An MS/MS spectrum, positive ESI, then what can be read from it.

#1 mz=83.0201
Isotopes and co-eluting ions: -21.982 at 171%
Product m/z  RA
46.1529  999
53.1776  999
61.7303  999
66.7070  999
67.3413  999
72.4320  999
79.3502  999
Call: Tentative composition CH4N2NaO+. Another ion of the same compound would help confirm this. Much of the strong signal is not assigned to this ion. Observed at 21.4 min. CE 20.

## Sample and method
Sample origin: Homo sapiens
Mass spectrometer: Bruker TIMS tof MS
Study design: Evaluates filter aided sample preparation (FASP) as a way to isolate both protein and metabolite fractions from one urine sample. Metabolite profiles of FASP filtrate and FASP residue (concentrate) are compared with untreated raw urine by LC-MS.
Sample metadata: material: urine; extract: untreated raw urine; chromatography: Reversed phase; Bruker Intensity Solo 1.8 C18-2 (2.1 × 100 mm 1.8 μm 90 Å); factor: Metabolite peak Area; sample source: Urine
Study: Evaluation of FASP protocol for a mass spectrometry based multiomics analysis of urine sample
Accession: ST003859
